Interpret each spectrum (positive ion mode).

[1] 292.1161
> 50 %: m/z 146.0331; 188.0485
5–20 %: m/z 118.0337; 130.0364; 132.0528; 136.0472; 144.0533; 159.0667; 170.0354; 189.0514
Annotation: Low-mass fragments fit 159.0667 C8H7N4+. RT = 1.2 min

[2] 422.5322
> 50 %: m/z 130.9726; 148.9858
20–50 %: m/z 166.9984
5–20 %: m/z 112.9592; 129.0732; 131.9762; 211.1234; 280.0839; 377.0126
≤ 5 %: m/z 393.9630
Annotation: Reads as inorganic or metal-containing ion. Confidence 0.80. RT = 1.4 min

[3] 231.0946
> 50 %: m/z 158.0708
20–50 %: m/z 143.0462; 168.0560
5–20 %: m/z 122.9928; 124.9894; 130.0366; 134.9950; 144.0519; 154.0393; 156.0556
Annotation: Unknown. RT = 1.6 min

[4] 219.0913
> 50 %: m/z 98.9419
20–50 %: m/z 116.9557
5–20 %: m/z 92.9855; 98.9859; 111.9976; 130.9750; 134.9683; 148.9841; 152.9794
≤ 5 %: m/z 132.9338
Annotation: Reads as inorganic or metal-containing ion. Confidence 0.80. RT = 1.8 min

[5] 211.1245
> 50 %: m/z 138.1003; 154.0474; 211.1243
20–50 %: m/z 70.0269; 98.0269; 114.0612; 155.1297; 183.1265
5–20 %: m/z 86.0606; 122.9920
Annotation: No annotation. RT = 2.0 min

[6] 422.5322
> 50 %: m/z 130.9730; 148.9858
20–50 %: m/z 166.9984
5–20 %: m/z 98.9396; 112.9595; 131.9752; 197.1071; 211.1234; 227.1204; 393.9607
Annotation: Reads as inorganic or metal-containing ion. Confidence 0.80. RT = 2.0 min

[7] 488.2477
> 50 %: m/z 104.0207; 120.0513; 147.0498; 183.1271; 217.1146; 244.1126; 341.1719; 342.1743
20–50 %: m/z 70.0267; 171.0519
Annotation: Unknown. RT = 2.2 min

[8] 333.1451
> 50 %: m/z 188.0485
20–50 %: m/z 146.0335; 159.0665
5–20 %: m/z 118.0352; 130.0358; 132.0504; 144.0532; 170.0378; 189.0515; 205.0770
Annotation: Low-mass fragments fit 159.0665 C8H7N4+. RT = 2.3 min

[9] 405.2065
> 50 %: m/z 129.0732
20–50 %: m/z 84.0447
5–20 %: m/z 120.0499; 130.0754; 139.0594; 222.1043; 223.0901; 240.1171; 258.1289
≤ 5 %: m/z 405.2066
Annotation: Likely magnesium adduct ion: MgC14H34N2O8Na+. Confidence 0.58. RT = 2.3 min

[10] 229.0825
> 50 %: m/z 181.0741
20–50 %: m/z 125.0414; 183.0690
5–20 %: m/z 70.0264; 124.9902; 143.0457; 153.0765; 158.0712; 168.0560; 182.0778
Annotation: Low-mass fragments fit 158.0712 C9H8N3+, 143.0457 C5H7N2O3+. RT = 2.4 min

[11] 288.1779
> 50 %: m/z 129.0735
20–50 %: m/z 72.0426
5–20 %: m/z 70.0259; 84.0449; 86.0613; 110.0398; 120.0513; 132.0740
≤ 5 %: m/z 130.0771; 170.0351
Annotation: Likely magnesium adduct ion: MgC13H28O5+. Confidence 0.64. RT = 2.4 min

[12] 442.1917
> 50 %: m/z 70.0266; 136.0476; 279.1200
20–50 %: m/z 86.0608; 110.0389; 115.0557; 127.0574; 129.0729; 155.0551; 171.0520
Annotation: Not annotated. RT = 2.4 min

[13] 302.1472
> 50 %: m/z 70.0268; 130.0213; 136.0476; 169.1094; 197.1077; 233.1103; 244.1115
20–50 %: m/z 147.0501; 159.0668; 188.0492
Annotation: No confident match or formula. RT = 2.5 min

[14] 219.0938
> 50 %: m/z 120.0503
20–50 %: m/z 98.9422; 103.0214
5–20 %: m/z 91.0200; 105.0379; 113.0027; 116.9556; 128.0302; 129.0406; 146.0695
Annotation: Reads as inorganic or metal-containing ion. This scan alone may not settle the call. Confidence 0.78. RT = 2.5 min

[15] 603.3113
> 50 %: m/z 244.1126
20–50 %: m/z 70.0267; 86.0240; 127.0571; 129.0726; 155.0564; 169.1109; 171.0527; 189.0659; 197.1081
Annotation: Low-mass fragments fit 86.0240 C3H4NO2+. RT = 2.5 min

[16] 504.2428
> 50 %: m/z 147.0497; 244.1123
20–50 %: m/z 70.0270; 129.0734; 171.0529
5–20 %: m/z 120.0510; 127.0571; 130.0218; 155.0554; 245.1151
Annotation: Unassigned. RT = 2.6 min

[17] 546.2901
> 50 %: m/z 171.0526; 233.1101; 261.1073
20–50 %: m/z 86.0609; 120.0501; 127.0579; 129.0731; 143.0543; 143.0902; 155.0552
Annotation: No confident match or formula. RT = 2.7 min

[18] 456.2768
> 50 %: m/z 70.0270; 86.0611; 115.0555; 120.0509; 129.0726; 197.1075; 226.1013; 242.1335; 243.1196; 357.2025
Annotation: Unknown. RT = 2.7 min

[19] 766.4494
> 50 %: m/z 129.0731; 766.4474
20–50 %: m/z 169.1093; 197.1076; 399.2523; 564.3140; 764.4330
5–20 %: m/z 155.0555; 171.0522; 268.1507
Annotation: No confident match or formula. RT = 2.8 min

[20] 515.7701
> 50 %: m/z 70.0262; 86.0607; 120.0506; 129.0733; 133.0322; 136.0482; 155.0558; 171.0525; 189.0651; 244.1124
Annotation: No confident match or formula. RT = 2.8 min

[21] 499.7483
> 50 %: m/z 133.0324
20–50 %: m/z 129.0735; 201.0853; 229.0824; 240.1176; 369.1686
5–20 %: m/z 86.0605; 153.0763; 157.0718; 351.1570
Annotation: Low-mass fragments fit 86.0605 C4H8NO+. RT = 2.8 min

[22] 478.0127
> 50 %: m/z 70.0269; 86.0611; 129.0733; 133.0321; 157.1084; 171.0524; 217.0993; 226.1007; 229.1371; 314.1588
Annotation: Low-mass fragments fit 157.1084 C6H13N4O+. RT = 2.8 min

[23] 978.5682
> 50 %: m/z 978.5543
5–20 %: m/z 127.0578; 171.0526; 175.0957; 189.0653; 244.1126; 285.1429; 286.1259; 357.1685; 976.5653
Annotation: Not annotated. RT = 2.9 min

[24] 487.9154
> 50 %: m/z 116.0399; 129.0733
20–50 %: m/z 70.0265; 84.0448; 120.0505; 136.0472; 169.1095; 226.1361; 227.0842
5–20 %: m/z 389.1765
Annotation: Low-mass fragments fit 84.0448 C4H6NO+. Commonly read as 84.0448 (glutamate or glutamine fragment), though other structures fit. RT = 3.0 min

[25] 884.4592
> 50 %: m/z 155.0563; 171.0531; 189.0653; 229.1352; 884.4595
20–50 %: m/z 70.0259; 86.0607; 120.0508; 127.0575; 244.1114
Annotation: Unknown. RT = 3.0 min

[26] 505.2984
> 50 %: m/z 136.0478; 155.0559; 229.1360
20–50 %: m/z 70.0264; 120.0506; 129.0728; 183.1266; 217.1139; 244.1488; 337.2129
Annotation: No confident match or formula. RT = 3.1 min

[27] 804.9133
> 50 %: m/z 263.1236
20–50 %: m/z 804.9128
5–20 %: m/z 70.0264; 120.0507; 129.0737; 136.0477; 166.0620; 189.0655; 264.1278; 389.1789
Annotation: Unknown. RT = 3.3 min

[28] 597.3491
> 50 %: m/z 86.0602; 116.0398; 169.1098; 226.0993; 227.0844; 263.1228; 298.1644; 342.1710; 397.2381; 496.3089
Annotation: Low-mass fragments fit 86.0602 C4H8NO+. RT = 3.5 min

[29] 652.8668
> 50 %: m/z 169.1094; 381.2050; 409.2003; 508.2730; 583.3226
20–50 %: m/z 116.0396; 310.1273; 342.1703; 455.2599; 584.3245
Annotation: No annotation. RT = 3.6 min

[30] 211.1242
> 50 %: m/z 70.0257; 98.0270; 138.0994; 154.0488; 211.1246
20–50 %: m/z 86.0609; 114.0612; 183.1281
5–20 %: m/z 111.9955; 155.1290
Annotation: Mass differences fit CO to 183.1281. RT = 3.9 min

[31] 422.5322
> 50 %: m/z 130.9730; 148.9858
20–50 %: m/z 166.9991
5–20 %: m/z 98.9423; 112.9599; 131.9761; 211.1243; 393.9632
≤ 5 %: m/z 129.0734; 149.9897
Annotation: Reads as inorganic or metal-containing ion. Confidence 0.80. RT = 4.0 min

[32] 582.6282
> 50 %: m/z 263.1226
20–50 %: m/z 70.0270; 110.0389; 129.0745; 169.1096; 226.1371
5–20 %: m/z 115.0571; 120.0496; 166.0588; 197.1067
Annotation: No annotation. RT = 4.1 min

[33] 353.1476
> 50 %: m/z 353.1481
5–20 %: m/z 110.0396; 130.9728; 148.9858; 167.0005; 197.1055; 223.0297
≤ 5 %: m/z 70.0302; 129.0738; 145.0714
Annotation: Best ion formula, uncertain: C18H22N2NaO4+. This scan alone may not settle the call. RT = 4.2 min

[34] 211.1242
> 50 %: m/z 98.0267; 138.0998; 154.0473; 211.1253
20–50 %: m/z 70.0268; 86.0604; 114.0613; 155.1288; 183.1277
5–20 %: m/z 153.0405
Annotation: Unassigned. RT = 4.5 min

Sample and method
Source given for the study: Skin microbe isolates
Instrument: impact HD
Extract: SPE HLB, 100% MeOH elution
Setting: human skin isolate
Material: culture extract of skin isolate
Medium: TSB
Title: Human Skin Microbiome Isolates
Repository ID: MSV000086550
